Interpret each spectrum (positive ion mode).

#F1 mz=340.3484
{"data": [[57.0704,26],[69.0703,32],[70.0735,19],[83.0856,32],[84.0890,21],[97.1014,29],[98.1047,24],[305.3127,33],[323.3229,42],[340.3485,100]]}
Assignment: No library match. Formula: undetermined. Retention time: 10.7 min.

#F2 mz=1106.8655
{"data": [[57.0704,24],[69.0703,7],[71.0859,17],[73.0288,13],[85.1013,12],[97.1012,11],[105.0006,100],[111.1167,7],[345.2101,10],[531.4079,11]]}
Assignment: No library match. Formula: undetermined. Retention time: 11.2 min.

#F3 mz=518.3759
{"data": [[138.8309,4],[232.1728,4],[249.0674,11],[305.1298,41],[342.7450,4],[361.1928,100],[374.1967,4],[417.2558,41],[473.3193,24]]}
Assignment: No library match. Tentative formulas, best first: C31H53NO3P+ (79% of fragment height). Retention time: 10.7 min.

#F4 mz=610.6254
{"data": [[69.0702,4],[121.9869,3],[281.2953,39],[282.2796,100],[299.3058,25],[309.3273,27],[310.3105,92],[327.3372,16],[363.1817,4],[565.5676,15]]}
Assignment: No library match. Tentative formulas, best first: C38H80N3O2+ (92% of fragment height). If right, neutral C38H79N3O2, [M+H]+. Under C38H80N3O2+: fragment formulas: 565.5676 C36H73N2O2+, 327.3372 C20H43N2O+, 310.3105 C20H40NO+, 309.3273 C20H41N2+, 299.3058 C18H39N2O+, 282.2796 C18H36NO+, 281.2953 C18H37N2+. Losses from the precursor: C2H7N to 565.5676. Retention time: 11.2 min.

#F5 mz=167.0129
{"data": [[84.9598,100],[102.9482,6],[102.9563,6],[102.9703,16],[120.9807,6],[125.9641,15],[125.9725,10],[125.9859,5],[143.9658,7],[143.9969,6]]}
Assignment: Likely inorganic or metal-containing ion. Confidence 0.80. Retention time: 12.8 min.

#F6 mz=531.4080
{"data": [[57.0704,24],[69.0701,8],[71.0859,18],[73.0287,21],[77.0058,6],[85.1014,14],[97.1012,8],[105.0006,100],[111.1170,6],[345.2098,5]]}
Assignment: [M+H]+ of C30H58O5S; probably CCCCCCCCCCCCOC(=O)CCSCCC(=O)OCCCCCCC(O)CCCCC or a near isomer. Class: Carboxylic acids and derivatives. Confidence 0.87. Retention time: 11.1 min.
Assigned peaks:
  57.0704: C4H9+
  69.0701: C5H9+
  71.0859: C5H11+
  73.0287: C3H5O2+
  77.0058: C2H5OS+
  85.1014: C6H13+
  97.1012: C7H13+
  105.0006: C3H5O2S+
  111.1170: C8H15+
  345.2098: C18H33O4S+ loss of C12H26O
Possible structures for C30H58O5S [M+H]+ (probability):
  Didodecyl 3,3'-sulphinylbispropionate, CCCCCCCCCCCCOC(=O)CC[S+]([O-])CCC(=O)OCCCCCCCCCCCC, p=30%
  CCCCCCCCCCCCOC(=O)CCSCCC(=O)OCCCCCCC(O)CCCCC, p=5%
  CCCCCCCCCCCCOC(=O)CCSCC(O)C(=O)OCCCCCCCCCCCC, p=4%
  CC(C)CCCCCCCCCOC(=O)CC[S+]([O-])CCC(=O)OCCCCCCCCCC(C)C (in silico), p=3%
  CCCCCCCCCCCCOC(=O)CCSCCC(=O)OCCCCCCCCCCCCO (in silico), p=3%
  none of these, p=55%

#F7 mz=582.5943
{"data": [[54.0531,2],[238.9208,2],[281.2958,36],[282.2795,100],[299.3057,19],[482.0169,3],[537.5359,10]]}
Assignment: Tentatively N-[2-(hexadecanoylamino)ethyl]octadecanamide, CCCCCCCCCCCCCCCCCC(=O)NCCNC(=O)CCCCCCCCCCCCCCC or a related isomer (C36H72N2O2, [M+NH4]+). Confidence 0.65. Retention time: 12.2 min.
Assigned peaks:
  281.2958: C18H37N2+
  282.2795: C18H36NO+
  299.3057: C18H39N2O+
  537.5359: C34H69N2O2+ loss of C2H7N
Possible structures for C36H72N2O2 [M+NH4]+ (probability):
  N-[2-(hexadecanoylamino)ethyl]octadecanamide, CCCCCCCCCCCCCCCCCC(=O)NCCNC(=O)CCCCCCCCCCCCCCC, p=65%
  none of these, p=35%

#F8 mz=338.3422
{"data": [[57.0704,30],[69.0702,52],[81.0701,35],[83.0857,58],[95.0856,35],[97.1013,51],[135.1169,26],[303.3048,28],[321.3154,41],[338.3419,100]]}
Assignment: Ion C22H44NO+, likely [M+H]+ of C22H43NO; structure open. Class: Fatty Acyls. Confidence 0.96. Retention time: 10.8 min.
Assigned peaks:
  57.0704: C4H9+
  69.0702: C5H9+
  81.0701: C6H9+
  83.0857: C6H11+
  95.0856: C7H11+
  97.1013: C7H13+
  135.1169: C10H15+
  303.3048: C22H39+ loss of H2O + NH3
  321.3154: C22H41O+ loss of NH3
  338.3419: C22H44NO+ (precursor)

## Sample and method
Organism: Mus musculus
Mass spectrometer: Q Exactive
Preparation in this study: Microflow LC on a Q Exactive.
Study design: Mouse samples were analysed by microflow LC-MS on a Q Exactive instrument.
Method: microflow LC, Q Exactive
Title: 07192021 samples QE data
